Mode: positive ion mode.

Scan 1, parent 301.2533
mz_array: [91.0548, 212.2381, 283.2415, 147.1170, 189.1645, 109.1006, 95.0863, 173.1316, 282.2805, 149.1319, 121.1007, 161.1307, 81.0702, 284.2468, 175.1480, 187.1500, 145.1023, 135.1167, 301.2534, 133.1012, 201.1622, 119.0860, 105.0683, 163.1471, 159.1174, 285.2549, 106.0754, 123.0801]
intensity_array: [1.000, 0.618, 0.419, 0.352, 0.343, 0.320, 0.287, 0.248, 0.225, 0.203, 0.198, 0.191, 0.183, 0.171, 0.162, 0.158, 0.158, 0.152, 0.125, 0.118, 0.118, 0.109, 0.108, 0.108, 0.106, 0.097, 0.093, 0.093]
ion: ["C7H7+", null, "C21H31+ (H2O lost)", "C11H15+ (C10H18O lost)", "C14H21+ (C7H12O lost)", "C8H13+ (C13H20O lost)", "C7H11+", null, null, "C11H17+ (C10H16O lost)", "C9H13+ (C12H20O lost)", null, "C6H9+", null, "C13H19+ (C8H14O lost)", null, "C11H13+ (C10H20O lost)", "C10H15+ (C11H18O lost)", "C21H33O+ (precursor)", "C10H13+ (C11H20O lost)", null, "C9H11+ (C12H22O lost)", null, null, "C12H15+ (C9H18O lost)", null, null, "C8H11O+ (C13H22 lost)"]
Identity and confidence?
[M+H]+ of C21H32O; a weak lead is Allylestrenol, C=CCC1(O)CCC2C3CCC4=CCCCC4C3CCC21C or something close to it. RT 6.3 min.
Ranked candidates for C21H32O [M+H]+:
Allylestrenol, C=CCC1(O)CCC2C3CCC4=CCCCC4C3CCC21C 0.34
5alpha-Pregn-2-en-20-one, CC(=O)C1CCC2C3CCC4CC=CCC4(C)C3CCC12C 0.13
CC=C1CCC2C3CCC4CC(O)CCC4(C)C3=CCC12C 0.13
henicosa-6,9,12,15,18-pentaen-2-one, CCC=CCC=CCC=CCC=CCC=CCCCC(C)=O 0.06
not listed 0.34

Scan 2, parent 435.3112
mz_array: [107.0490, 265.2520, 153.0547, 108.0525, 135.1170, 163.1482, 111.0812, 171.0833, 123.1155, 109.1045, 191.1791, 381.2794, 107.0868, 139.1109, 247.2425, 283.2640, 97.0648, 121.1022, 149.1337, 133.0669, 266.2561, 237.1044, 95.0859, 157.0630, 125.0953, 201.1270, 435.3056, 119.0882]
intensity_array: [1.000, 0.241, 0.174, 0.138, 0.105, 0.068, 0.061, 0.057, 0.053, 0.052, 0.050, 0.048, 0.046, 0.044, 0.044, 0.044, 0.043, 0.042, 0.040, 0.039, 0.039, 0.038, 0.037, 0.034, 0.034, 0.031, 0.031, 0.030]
ion: ["C7H7O+", "C18H33O+ (C8H10O4 lost)", "C8H9O3+", null, "C10H15+", "C12H19+", "C7H11O+", null, null, null, "C14H23+", "C26H37O2+ (3 H2O lost)", "C8H11+", null, "C18H31+ (C8H12O5 lost)", "C18H35O2+ (C8H8O3 lost)", "C6H9O+", "C9H13+", "C11H17+", null, null, null, null, null, null, null, null, null]
Which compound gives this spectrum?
Ion formula probably C26H43O5+. RT 7.6 min.

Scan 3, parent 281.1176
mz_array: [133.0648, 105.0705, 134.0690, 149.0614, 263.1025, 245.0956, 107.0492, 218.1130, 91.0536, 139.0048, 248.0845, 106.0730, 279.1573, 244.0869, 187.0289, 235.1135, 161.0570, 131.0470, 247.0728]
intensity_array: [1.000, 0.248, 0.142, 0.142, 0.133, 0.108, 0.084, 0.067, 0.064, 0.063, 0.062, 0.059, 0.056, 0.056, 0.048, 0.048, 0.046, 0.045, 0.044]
ion: ["C9H9O+ (C9H8O2 lost)", "C8H9+ (C10H8O3 lost)", null, null, null, "C18H13O+ (2 H2O lost)", "C7H7O+ (C11H10O2 lost)", null, "C7H7+ (C11H10O3 lost)", null, null, null, null, null, null, "C17H15O+ (CH2O2 lost)", null, null, null]
Which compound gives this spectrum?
Composition C18H17O3+; not identified further. This scan alone may not settle the call. RT 4.5 min.
Ranked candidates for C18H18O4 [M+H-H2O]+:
Enterolactone, O=C1OCC(Cc2cccc(O)c2)C1Cc1cccc(O)c1 0.30
not listed 0.70

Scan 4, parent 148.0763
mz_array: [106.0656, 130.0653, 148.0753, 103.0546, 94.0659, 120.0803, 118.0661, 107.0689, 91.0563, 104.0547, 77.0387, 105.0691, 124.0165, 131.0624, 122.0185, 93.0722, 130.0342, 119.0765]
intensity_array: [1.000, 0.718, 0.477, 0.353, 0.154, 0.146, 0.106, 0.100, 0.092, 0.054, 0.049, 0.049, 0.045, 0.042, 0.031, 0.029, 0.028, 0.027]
ion: ["C7H8N+ (C2H2O lost)", "C9H8N+ (H2O lost)", "C9H10NO+ (precursor)", "C8H7+ (CH3NO lost)", "C6H8N+ (C3H2O lost)", "C8H10N+ (CO lost)", "C8H8N+ (CH2O lost)", null, null, null, "C6H5+ phenyl", "C8H9+ (HNCO lost)", null, null, null, null, null, null]
What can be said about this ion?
Likely O=C1CCc2ccccc2N1 (C9H9NO, [M+H]+). RT 3.3 min.
Ranked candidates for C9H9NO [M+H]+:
O=C1CCc2ccccc2N1 0.82
not listed 0.18

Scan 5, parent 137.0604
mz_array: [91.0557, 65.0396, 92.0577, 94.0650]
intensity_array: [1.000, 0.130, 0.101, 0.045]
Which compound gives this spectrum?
Ion formula probably C8H9O2+. Possibly formed in the source. RT 3.3 min.

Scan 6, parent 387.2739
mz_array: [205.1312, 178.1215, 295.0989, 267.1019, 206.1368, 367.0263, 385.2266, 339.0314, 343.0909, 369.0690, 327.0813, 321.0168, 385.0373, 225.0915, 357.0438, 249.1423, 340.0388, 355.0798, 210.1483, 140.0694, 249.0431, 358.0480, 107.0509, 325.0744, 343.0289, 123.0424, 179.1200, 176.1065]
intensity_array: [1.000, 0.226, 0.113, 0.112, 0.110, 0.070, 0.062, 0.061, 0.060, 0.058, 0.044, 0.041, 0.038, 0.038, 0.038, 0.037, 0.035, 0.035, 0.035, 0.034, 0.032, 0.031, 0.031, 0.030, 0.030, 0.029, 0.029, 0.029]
ion: ["C10H18N2NaO+ (C10H18N2O lost)", "C9H17NNaO+", null, null, null, null, null, null, null, null, null, null, null, null, null, null, null, null, null, null, null, null, null, null, null, null, null, null]
Annotation?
Composition C20H36N4NaO2+; not identified further. This scan alone may not settle the call. RT 3.7 min.

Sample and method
Organism: Ceratotherium simum simum
Instrument: maXis
Study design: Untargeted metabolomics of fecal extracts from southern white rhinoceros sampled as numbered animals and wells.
Material: feces
Method: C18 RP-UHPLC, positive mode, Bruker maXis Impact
Extract: methanol
Title: SD Zoo - TheWilds - Maxis
Tags: Rhino, fecal
MassIVE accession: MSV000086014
